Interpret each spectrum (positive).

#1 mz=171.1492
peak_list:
  55.0548: 3.2
  72.0446: 53.7  # C3H6NO+
  72.9373: 9.0
  83.0857: 17.1  # C6H11+
  88.9529: 20.2
  88.9575: 2.8
  89.0710: 90.5  # C3H9N2O+
  89.9397: 3.4
  90.9475: 5.2
  92.0493: 2.1
  99.9481: 2.5
  106.9632: 5.4
  107.9504: 5.7
  109.0486: 2.2
  116.9720: 5.1
  124.9743: 2.7
  125.9608: 21.5
  126.9720: 2.4
  130.9668: 20.2
  146.9606: 2.9
  147.9453: 3.8
  147.9692: 13.3
  148.9776: 79.3
  167.8875: 3.1
  171.1493: 100.0  # precursor
Annotation?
The ion is C9H19N2O+. This scan alone may not settle the call. Estimated probability 0.94. Retention 371 s.
Structure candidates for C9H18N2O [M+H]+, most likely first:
  3-Cyclohexyl-1,1-dimethylurea, CN(C)C(=O)NC1CCCCC1: 0.31
  none of these: 0.69

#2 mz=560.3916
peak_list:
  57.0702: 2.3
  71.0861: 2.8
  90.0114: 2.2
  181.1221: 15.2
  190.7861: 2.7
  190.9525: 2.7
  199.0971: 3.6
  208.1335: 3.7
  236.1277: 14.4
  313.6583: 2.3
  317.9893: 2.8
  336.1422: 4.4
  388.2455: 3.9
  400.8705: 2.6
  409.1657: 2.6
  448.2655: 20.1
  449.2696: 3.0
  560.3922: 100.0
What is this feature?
Small ions: 71.0861 C5H11+, 57.0702 C4H9+. Candidate ion formulas, none certain: C31H55NNaO6+ (score 0.12, explains 64%); C26H59NO9P+ (score 0.08, explains 64%). Retention 533 s.

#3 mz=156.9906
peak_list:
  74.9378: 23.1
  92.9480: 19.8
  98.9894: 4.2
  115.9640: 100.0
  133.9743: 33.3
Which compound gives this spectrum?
Reads as inorganic or metal-containing ion. Estimated probability 0.80. Retention 636 s.

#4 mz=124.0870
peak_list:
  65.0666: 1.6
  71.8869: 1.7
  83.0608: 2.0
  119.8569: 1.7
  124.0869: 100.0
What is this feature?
The ion is C6H10N3+. Retention 673 s.

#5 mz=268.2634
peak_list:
  55.0547: 8.8  # C4H7+
  57.0703: 17.6  # C4H9+
  60.0448: 22.7  # C2H6NO+
  69.0702: 32.2  # C5H9+
  71.0858: 9.8  # C5H11+
  83.0856: 30.6  # C6H11+
  85.1012: 5.9  # C6H13+
  90.9767: 14.1
  97.1012: 22.7  # C7H13+
  111.1168: 15.2  # C8H15+
  121.9662: 8.8
  125.1324: 8.0  # C9H17+
  132.9867: 2.1
  138.9929: 2.6
  139.1480: 2.3  # C10H19+
  162.9930: 1.9
  186.9930: 5.5
  191.0242: 1.8
  204.0197: 5.1
  210.0083: 2.1
  219.0188: 6.3
  226.2530: 54.5  # C15H32N+
  227.0360: 10.8
  227.2560: 2.6
  228.0197: 9.7
  229.0144: 14.1
  251.0361: 1.7
  268.2632: 100.0  # precursor
Annotation?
Tentative composition C17H34NO+. Estimated probability 0.88. Retention 708 s.

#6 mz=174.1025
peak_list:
  87.0440: 10.9
  90.9766: 8.6
  94.0652: 14.4  # C6H8N+
  95.0604: 16.8  # C5H7N2+
  108.0803: 15.0  # C7H10N+
  109.0760: 12.3  # C6H9N2+
  118.0648: 12.2  # C8H8N+
  133.0762: 13.3  # C8H9N2+
  134.0714: 51.8  # C7H8N3+
  134.0966: 30.6  # C9H12N+
  135.0445: 8.6
  135.0556: 17.4
  135.0662: 17.8
  135.0917: 54.2  # C8H11N2+
  136.0769: 10.4
  136.0870: 37.2  # C7H10N3+
  136.0994: 34.1
  137.0948: 27.2
  148.0869: 61.5  # C8H10N3+
  148.1120: 100.0
  149.0818: 10.5
  153.9802: 12.9
  158.0712: 51.4  # C9H8N3+
  159.0668: 33.1
  159.0920: 41.0
  159.1177: 10.6
  160.0868: 32.4  # C9H10N3+
  161.0949: 42.5  # C9H11N3+•
Which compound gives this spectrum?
Tentative composition C10H12N3+. This spectrum alone may not be enough to confirm it. Estimated probability 0.73. Retention 708 s.

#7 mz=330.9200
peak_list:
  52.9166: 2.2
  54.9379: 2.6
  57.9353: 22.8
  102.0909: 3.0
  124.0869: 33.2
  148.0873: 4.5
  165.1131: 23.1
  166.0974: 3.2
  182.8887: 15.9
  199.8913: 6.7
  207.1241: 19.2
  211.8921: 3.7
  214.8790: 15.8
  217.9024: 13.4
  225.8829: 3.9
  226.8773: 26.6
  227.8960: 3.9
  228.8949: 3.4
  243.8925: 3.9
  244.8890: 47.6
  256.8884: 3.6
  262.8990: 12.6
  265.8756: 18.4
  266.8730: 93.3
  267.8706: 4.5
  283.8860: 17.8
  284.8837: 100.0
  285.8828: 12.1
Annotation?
Reads as inorganic or metal-containing ion. Estimated probability 0.80. Retention 715 s.

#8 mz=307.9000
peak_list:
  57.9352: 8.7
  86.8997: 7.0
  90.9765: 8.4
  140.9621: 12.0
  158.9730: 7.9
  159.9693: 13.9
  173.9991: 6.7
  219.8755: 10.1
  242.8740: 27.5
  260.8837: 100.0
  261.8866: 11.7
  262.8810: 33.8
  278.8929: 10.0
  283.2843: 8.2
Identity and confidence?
Reads as inorganic or metal-containing ion. Estimated probability 0.80. Retention 715 s.

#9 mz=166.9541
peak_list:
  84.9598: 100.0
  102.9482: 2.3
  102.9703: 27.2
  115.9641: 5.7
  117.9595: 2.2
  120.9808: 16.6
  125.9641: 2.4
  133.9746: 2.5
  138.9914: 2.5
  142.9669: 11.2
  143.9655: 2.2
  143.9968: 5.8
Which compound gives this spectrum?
Reads as inorganic or metal-containing ion. Estimated probability 0.80. Retention 720 s.

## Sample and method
Mass spectrometer: Q Exactive
Method: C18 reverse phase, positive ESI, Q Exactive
Run type: standard
Project: ONR Primary Bile acids
Keywords: GNPS, Metabolomics, Bile acids
